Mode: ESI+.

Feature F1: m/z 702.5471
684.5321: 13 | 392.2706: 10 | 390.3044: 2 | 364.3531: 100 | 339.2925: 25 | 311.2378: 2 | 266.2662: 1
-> Ion formula C39H77NO7P+; adduct and structure open. A better scan would help confirm this. Some main peaks are unassigned, so the spectrum may be mixed. Elutes at 22.0 min.

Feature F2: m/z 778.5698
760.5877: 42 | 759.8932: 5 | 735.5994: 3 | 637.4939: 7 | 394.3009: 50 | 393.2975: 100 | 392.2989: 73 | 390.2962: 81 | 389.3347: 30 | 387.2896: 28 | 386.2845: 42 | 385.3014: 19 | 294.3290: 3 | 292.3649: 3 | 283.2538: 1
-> Ion formula probably C45H79NO7P+. What was isolated is the M+2 isotope of that ion. Elutes at 21.7 min.

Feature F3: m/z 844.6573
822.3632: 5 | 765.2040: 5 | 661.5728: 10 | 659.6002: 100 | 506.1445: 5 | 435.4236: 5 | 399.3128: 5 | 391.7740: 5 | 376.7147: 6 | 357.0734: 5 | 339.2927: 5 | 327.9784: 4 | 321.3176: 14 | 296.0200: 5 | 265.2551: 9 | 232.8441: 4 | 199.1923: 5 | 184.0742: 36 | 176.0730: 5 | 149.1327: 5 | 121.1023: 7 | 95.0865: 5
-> Low-mass fragments fit 121.1023 C9H13+, 95.0865 C7H11+. Formula: undetermined. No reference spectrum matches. Elutes at 20.9 min.

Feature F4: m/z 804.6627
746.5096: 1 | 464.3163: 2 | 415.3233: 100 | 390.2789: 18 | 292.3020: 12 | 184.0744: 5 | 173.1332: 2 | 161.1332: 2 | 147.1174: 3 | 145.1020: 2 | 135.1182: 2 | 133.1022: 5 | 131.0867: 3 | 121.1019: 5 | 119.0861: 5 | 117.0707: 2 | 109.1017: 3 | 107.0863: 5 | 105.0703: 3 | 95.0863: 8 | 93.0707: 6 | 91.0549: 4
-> Low-mass fragments fit 133.1022 C10H13+, 121.1019 C9H13+, 119.0861 C9H11+, 95.0863 C7H11+, 93.0707 C7H9+. Formula: undetermined. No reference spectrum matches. Elutes at 21.9 min.

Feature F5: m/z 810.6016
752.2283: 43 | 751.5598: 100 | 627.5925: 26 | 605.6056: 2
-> Ion formula probably C44H86NNaO8P+. A better scan would help confirm this. Elutes at 22.3 min.

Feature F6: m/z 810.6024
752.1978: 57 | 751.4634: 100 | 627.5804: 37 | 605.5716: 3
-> Ion formula C44H86NNaO8P+; adduct and structure open. A better scan would help confirm this. Some main peaks are unassigned, so the spectrum may be mixed. Elutes at 22.2 min.

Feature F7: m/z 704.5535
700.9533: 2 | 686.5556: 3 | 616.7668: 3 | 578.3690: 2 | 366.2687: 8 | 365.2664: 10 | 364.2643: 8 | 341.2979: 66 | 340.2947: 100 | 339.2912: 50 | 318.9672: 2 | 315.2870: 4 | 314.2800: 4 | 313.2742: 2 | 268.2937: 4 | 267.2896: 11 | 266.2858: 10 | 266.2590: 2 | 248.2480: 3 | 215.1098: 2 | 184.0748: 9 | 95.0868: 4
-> Ion formula probably C39H77NO7P+. What was isolated is the M+2 isotope of that ion. Elutes at 21.9 min.

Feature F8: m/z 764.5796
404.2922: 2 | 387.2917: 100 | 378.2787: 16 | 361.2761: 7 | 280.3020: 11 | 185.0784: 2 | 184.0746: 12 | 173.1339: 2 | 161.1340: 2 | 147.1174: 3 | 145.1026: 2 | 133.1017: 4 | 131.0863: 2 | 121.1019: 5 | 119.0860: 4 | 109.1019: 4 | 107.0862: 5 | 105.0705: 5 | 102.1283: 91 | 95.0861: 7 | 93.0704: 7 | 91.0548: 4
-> Low-mass fragments fit 121.1019 C9H13+, 102.1283 C6H16N+, 95.0861 C7H11+, 93.0704 C7H9+. Formula: undetermined. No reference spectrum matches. Elutes at 21.4 min.

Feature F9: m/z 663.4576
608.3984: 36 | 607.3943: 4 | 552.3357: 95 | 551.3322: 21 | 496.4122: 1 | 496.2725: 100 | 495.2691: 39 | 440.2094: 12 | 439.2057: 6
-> [M+H]+ of C42H63O4P, probably Tris(2,4-di-tert-butylphenyl)phosphate, CC(C)(C)c1ccc(OP(=O)(Oc2ccc(C(C)(C)C)cc2C(C)(C)C)Oc2ccc(C(C)(C)C)cc2C(C)(C)C)c(C(C)(C)C)c1. Elutes at 21.4 min.

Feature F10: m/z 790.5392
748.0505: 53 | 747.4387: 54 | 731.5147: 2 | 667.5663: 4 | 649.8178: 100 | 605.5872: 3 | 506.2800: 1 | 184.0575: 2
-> Ion formula probably C43H78NNaO8P+. A better scan would help confirm this. Some main peaks are unassigned, so the spectrum may be mixed. Elutes at 21.3 min.

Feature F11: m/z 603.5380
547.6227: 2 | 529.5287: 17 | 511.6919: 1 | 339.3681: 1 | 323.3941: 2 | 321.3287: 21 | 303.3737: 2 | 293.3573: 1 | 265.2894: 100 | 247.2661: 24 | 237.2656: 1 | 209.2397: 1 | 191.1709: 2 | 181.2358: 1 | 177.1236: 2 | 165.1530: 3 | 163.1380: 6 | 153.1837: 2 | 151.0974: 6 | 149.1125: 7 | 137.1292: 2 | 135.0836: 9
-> Ion formula probably C39H71O4+. Elutes at 21.2 min.

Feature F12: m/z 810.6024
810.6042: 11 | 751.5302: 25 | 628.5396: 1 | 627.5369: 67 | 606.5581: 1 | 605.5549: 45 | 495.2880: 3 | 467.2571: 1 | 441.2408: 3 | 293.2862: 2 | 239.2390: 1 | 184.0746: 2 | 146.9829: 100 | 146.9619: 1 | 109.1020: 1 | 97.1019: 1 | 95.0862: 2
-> Ion formula C44H86NNaO8P+; adduct and structure open. A better scan would help confirm this. Confidence 0.92. Elutes at 22.2 min.
Peak assignments: 146.9829 C2H5NaO4P+; 605.5549 C39H73O4+; 751.5302 C41H77NaO8P+; 810.6042 precursor

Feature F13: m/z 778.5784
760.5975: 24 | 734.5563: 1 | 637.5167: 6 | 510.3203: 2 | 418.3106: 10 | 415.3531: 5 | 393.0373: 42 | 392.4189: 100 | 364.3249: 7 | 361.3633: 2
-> Ion formula probably C45H81NO7P+. Some main peaks are unassigned, so the spectrum may be mixed. Elutes at 22.1 min.

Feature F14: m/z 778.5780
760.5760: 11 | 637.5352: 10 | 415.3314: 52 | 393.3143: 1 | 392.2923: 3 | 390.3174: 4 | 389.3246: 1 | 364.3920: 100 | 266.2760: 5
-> Ion formula probably C45H81NO7P+. Elutes at 21.8 min.

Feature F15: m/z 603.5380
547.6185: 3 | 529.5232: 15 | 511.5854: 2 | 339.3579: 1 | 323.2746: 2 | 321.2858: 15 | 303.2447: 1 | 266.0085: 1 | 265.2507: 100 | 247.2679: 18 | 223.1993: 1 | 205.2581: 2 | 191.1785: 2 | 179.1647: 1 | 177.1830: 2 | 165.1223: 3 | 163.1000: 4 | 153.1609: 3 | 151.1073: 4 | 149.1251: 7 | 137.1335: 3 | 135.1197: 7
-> Ion formula C39H71O4+; adduct and structure open. Elutes at 21.3 min.

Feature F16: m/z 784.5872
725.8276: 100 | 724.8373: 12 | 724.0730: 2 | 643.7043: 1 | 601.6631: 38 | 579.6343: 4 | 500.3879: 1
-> Ion formula probably C42H84NNaO8P+. A better scan would help confirm this. Some main peaks are unassigned, so the spectrum may be mixed. Elutes at 22.1 min.

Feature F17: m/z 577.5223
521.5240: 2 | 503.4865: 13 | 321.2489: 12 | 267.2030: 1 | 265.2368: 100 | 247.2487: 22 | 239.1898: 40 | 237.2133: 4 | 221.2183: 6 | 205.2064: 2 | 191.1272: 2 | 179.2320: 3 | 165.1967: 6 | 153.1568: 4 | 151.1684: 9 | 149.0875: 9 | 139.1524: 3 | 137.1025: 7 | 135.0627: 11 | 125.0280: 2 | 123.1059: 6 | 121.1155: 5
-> Ion formula probably C37H69O4+. A better scan would help confirm this. Some main peaks are unassigned, so the spectrum may be mixed. Elutes at 21.0 min.

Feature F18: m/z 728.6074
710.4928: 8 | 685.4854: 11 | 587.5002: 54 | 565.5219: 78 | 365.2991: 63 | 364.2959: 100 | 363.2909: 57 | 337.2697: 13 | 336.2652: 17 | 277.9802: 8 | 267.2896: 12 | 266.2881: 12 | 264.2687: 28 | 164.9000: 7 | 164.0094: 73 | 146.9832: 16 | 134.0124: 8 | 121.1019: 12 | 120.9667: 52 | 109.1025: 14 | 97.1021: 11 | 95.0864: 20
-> Ion formula probably C42H82NO8+. A better scan would help confirm this. Elutes at 21.3 min.

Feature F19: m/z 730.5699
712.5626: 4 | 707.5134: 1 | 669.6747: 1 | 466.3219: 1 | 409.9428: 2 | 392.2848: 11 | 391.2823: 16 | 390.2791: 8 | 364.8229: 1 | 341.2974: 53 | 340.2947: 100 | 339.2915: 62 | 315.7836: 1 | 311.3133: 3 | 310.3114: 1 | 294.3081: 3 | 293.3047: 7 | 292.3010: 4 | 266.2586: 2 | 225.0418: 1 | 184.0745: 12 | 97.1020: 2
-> Ion formula probably C41H79NO7P+. What was isolated is the M+2 isotope of that ion. Elutes at 22.0 min.

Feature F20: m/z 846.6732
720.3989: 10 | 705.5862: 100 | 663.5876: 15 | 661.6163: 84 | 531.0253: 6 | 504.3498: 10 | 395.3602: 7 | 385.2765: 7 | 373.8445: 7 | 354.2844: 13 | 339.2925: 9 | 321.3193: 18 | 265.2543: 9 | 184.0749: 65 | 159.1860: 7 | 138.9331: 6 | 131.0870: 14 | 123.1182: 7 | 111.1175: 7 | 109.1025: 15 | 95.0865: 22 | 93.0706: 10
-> Low-mass fragments fit 111.1175 C8H15+, 95.0865 C7H11+, 93.0706 C7H9+. Formula: undetermined. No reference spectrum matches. Elutes at 22.4 min.

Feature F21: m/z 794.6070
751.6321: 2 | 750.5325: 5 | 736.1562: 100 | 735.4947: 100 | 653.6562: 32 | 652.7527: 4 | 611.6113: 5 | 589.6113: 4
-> Ion formula C44H86NNaO7P+; adduct and structure open. A better scan would help confirm this. Some main peaks are unassigned, so the spectrum may be mixed. Elutes at 21.9 min.

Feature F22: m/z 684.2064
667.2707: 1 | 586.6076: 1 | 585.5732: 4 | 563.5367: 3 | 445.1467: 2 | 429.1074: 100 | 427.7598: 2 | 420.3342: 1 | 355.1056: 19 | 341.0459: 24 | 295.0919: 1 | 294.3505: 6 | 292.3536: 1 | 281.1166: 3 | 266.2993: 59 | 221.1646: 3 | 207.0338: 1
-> Reads as siloxane background ion. A better scan would help confirm this. Confidence 0.93. Elutes at 22.0 min.

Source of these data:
Species: Homo sapiens
Acquired on: LTQ Orbitrap Velos
Preparation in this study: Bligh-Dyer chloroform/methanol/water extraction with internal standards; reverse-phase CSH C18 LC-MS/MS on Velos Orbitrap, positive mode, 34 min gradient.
Strain: HEK293T
Material: cells
Time: 48 h
Treatment: viral protein NSP12 plasmid
Data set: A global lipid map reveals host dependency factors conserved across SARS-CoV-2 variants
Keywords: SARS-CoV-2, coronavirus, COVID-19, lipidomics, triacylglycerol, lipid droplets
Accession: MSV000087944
